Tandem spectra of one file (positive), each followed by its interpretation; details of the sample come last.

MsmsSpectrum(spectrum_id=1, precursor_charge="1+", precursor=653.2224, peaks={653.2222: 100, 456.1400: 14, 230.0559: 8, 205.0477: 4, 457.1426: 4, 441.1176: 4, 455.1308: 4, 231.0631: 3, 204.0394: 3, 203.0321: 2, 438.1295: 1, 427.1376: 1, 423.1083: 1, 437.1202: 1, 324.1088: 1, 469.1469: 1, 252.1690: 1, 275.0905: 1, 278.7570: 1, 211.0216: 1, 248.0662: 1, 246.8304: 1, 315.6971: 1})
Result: Likely formula C32H38O13 ([M+Na]+, ion C32H38NaO13+). RT = 798 s

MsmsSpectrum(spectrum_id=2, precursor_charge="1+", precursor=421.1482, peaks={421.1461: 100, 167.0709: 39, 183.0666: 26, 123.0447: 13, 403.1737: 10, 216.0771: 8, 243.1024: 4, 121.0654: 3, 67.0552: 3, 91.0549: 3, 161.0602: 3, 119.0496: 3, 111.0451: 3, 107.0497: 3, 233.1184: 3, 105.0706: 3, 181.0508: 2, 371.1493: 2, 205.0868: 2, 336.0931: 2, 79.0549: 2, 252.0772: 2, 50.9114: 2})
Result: Small ions: 123.0447 C7H7O2+, 121.0654 C8H9O+, 111.0451 C6H7O2+, 107.0497 C7H7O+, 91.0549 C7H7+. Candidate ion formulas, none certain: C19H26NaO9+, score 0.19. RT = 799 s

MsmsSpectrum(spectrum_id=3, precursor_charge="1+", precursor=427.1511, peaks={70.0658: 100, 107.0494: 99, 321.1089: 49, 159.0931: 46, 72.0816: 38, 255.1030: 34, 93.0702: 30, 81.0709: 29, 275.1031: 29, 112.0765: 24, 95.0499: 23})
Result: Fragment formulas: 321.1089 C15H17N2O6+, 159.0931 C10H11N2+, 107.0494 C7H7O+, 70.0658 C4H8N+. Likely formula C22H22N2O7 ([M+H]+, ion C22H23N2O7+). Class: Carboxylic acids and derivatives. (p = 0.88). RT = 799 s

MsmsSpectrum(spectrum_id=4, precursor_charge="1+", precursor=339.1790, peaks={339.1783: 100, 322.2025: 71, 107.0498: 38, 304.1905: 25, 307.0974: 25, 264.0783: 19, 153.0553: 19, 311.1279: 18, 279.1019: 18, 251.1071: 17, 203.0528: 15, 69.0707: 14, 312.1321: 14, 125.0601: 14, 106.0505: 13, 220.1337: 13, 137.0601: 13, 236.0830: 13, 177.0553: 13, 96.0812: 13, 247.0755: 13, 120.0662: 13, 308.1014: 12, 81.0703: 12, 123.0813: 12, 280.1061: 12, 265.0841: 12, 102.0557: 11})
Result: Neutral losses: C3H9N to 280.1061. Small ions: 153.0553 C8H9O3+, 125.0601 C7H9O2+, 107.0498 C7H7O+, 106.0505 C3H8NO3+, 69.0707 C5H9+. RT = 799 s

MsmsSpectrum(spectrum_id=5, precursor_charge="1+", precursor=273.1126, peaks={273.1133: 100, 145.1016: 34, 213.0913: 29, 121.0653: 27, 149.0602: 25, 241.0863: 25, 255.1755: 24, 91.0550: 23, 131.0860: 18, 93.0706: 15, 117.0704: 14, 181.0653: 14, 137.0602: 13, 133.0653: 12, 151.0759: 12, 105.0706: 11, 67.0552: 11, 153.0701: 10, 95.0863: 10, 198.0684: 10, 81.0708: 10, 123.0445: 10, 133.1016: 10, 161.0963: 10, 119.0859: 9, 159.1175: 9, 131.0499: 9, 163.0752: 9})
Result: Neutral losses: CH4O to 241.0863, C2H4O2 to 213.0913. Peaks explained: 213.0913 C14H13O2+, 145.1016 C11H13+, 121.0653 C8H9O+. Likely formula C16H16O4 ([M+H]+, ion C16H17O4+). (p = 0.84). RT = 800 s

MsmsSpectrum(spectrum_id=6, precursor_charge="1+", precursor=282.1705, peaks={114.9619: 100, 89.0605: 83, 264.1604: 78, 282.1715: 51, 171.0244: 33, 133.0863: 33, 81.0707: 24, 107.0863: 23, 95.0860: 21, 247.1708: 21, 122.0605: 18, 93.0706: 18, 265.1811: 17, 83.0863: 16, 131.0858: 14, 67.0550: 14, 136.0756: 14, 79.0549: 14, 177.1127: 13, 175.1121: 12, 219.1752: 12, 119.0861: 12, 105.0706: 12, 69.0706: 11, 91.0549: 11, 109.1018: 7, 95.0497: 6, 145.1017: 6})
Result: Neutral losses: H2O to 264.1604. Fragments: 264.1604 C15H22NO3+, 107.0863 C8H11+, 81.0707 C6H9+. The ion is C15H24NO4+. (p = 1.00). RT = 800 s

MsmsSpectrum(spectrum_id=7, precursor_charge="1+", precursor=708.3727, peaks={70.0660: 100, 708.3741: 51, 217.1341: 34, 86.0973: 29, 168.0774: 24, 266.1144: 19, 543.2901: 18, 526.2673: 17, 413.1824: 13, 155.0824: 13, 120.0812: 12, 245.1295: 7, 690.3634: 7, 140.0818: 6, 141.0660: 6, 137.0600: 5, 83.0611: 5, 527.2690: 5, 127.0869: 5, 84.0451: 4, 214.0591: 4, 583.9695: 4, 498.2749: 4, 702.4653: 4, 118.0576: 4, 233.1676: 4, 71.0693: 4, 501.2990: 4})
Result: Fragment formulas: 217.1341 C13H17N2O+, 70.0660 C4H8N+. Best ion formula, uncertain: C36H50N7O8+. (p = 0.51). RT = 801 s

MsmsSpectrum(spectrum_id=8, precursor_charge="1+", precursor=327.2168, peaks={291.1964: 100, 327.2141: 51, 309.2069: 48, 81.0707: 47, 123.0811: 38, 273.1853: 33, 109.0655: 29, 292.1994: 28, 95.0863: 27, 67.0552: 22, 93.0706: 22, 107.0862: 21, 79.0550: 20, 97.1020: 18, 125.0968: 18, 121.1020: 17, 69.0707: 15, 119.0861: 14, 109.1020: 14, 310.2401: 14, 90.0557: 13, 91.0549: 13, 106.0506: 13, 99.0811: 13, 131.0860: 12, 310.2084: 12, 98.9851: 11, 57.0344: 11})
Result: Neutral losses: H2O to 309.2069, 2 H2O to 291.1964, 3 H2O to 273.1853. Small ions: 123.0811 C8H11O+, 109.0655 C7H9O+, 95.0863 C7H11+, 93.0706 C7H9+, 81.0707 C6H9+. RT = 802 s

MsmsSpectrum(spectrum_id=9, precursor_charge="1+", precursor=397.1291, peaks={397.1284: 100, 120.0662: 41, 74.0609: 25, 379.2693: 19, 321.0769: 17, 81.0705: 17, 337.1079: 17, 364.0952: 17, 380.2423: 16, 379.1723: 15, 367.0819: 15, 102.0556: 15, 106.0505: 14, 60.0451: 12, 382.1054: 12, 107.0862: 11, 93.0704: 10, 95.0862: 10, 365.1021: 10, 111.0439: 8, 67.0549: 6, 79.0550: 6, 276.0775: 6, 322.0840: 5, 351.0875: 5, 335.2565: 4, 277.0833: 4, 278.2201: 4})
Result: Neutral losses: C2H6O to 351.0875, C2H4O2 to 337.1079. Main product ions: 321.0769 C19H13O5+, 81.0705 C6H9+. Best ion formula, uncertain: C22H21O7+. RT = 802 s

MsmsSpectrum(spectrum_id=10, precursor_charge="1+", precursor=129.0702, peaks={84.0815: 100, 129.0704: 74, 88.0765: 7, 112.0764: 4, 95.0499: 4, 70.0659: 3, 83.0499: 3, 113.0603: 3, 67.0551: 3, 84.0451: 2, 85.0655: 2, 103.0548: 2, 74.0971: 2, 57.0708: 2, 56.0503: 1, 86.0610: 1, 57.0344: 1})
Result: Unassigned. RT = 802 s

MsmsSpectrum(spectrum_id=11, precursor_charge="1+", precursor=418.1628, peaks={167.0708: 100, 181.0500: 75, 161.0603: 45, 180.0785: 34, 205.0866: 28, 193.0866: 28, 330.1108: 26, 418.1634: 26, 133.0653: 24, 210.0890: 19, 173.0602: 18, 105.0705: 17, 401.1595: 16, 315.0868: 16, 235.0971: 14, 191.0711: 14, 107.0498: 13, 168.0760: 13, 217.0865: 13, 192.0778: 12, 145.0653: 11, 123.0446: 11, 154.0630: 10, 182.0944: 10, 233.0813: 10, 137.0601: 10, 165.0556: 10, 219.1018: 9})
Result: Small ions: 123.0446 C7H7O2+, 107.0498 C7H7O+, 105.0705 C8H9+. RT = 802 s

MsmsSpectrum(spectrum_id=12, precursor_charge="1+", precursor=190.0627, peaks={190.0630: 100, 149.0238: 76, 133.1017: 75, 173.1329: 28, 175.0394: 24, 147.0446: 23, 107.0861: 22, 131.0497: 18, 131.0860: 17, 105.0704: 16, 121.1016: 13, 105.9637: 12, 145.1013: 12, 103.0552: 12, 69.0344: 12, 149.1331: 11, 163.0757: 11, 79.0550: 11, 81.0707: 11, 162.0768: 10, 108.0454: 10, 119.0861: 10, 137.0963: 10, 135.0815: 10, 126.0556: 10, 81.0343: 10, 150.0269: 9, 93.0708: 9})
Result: Small ions: 149.0238 C8H5O3+, 107.0861 C8H11+, 81.0707 C6H9+, 79.0550 C6H7+, 69.0344 C4H5O+. Often a marker: 149.0238 (phthalate); isomers are possible. RT = 802 s

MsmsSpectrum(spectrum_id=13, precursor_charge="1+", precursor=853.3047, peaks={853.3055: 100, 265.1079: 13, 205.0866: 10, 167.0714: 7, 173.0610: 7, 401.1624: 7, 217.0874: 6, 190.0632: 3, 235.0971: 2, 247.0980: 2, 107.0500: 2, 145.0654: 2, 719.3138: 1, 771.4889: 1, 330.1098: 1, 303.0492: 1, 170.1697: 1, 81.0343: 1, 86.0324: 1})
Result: Small ions: 167.0714 C9H11O3+, 107.0500 C7H7O+, 81.0343 C5H5O+. RT = 803 s

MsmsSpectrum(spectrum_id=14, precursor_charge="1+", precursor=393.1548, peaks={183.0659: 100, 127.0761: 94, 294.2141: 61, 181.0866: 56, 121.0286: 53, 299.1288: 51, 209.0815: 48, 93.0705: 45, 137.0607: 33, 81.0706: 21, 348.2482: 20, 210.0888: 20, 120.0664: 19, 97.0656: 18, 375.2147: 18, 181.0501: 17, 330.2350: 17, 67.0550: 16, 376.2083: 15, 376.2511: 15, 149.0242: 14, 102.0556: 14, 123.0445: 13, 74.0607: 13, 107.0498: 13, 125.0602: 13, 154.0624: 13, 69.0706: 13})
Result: Assigned ions: 183.0659 C9H11O4+, 127.0761 C7H11O2+. Likely formula C20H24O8 ([M+H]+, ion C20H25O8+). (p = 0.77). RT = 803 s

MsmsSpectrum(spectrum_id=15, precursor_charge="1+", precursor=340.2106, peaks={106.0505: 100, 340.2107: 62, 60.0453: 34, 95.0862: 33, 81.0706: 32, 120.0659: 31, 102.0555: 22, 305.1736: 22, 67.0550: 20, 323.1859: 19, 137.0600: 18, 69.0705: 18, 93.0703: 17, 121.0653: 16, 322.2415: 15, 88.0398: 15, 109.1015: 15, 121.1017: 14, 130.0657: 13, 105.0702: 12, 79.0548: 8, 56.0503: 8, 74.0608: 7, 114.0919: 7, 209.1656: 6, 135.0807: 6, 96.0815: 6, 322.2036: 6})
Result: Neutral losses: NH3 to 323.1859, H2O + NH3 to 305.1736. Best ion formula, uncertain: C16H31NNaO5+. Another ion of the same compound would help confirm this. (p = 0.67). RT = 803 s

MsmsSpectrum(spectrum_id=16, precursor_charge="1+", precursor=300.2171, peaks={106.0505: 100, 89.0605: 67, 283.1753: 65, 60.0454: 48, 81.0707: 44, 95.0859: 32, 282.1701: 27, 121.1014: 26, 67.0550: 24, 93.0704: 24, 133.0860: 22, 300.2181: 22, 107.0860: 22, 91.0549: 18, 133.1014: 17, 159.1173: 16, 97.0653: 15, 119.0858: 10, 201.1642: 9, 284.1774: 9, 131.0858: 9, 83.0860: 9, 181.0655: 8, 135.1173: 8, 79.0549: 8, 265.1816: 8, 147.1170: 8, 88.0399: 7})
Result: Fragment formulas: 106.0505 C3H8NO3+, 60.0454 C2H6NO+. Likely the lipid FA 13:1 amide of serine (C16H29NO4, [M+H]+). (p = 0.80). RT = 804 s

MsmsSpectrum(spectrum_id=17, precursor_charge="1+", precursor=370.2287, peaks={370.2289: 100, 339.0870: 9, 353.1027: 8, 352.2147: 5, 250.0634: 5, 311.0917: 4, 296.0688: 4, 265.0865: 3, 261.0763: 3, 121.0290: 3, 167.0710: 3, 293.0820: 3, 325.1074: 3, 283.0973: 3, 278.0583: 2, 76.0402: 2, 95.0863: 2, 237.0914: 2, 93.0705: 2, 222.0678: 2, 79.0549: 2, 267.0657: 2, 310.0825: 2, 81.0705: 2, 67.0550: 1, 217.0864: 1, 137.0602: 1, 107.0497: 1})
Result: Small ions: 95.0863 C7H11+, 93.0705 C7H9+, 81.0705 C6H9+, 79.0549 C6H7+, 76.0402 C2H6NO2+. RT = 804 s

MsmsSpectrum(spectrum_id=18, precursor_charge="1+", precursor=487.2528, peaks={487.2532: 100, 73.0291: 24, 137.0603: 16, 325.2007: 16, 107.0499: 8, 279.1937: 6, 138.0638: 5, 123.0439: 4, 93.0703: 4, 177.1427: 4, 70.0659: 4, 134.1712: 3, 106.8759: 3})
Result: Neutral losses: C6H10O5 to 325.2007. Small ions: 107.0499 C7H7O+, 93.0703 C7H9+, 73.0291 C3H5O2+, 70.0659 C4H8N+. RT = 804 s

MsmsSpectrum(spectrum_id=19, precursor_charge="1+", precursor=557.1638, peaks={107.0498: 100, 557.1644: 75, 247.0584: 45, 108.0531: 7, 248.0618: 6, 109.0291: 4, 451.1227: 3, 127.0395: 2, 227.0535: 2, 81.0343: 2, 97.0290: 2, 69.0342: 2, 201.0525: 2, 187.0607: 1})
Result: Assigned ions: 247.0584 C11H12NaO5+, 107.0498 C7H7O+. [M+Na]+ of C26H30O12; a weak lead is CC(=O)OCC1OC(Oc2ccc(COC(=O)C(O)(CC(=O)O)Cc3ccccc3)cc2)C(O)C(O)C1O or something close to it. (p = 0.52). RT = 805 s.
Ranked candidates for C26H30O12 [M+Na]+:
- CC(=O)OCC1OC(Oc2ccc(COC(=O)C(O)(CC(=O)O)Cc3ccccc3)cc2)C(O)C(O)C1O, p=0.52
- other, p=0.48

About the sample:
Organism or sample type: Cyrtopodium glutiniferum
MS platform: Q Exactive Plus
Study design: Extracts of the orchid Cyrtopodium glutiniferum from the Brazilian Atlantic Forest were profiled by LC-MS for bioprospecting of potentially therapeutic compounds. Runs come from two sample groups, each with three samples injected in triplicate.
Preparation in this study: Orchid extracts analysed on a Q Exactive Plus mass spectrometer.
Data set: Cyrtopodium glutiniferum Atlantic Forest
